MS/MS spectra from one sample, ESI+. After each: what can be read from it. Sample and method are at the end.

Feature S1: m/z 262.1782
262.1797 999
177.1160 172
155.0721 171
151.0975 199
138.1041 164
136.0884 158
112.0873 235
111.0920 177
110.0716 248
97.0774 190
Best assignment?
Tentative composition C16H24NO2+. Elutes at 10.1 min.

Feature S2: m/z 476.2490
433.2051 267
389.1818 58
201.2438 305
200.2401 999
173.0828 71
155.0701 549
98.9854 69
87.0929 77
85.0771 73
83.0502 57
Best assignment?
By mass alone: 87.0929 C4H11N2+, 85.0771 C4H9N2+. Elutes at 10.1 min.

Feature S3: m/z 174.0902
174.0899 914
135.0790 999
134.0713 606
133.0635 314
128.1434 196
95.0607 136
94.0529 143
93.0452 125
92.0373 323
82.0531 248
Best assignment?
Not annotated. Elutes at 10.0 min.

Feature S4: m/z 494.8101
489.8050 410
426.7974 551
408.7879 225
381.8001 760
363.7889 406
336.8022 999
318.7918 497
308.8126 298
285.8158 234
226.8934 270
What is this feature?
Reads as inorganic or metal-containing ion. Elutes at 10.0 min.

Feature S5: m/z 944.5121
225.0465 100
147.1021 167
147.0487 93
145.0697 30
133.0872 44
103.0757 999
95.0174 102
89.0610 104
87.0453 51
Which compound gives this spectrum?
By mass alone: 89.0610 C4H9O2+, 87.0453 C4H7O2+. Elutes at 10.0 min.

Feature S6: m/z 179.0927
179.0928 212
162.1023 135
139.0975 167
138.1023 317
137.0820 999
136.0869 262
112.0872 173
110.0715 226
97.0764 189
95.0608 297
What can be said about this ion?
C8H11N4O+; most likely C8H10N4O as [M+H]+. No structure assigned. Elutes at 10.1 min.
Annotated peaks: 95.0608 C5H7N2+ | 97.0764 C5H9N2+ | 110.0715 C5H8N3+ | 112.0872 C5H10N3+ | 136.0869 C7H10N3+ | 137.0820 C6H9N4+ | 179.0928 precursor

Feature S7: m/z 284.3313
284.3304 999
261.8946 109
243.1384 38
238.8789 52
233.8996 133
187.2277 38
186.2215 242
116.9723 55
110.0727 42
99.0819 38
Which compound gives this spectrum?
Composition C19H42N+; not identified further. Elutes at 10.0 min.

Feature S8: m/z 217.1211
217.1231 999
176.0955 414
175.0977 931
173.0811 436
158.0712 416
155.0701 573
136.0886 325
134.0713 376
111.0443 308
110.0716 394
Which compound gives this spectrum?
No annotation. Elutes at 10.0 min.

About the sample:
Sample origin: Homo sapiens
Mass spectrometer: Q Exactive
Preparation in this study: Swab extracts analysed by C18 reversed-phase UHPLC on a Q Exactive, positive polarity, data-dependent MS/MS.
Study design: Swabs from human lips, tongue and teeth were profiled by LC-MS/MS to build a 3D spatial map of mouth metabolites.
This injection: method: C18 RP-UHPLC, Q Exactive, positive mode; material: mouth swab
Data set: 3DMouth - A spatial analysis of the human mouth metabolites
Tags: Human, Swab, Mouth, Teeth
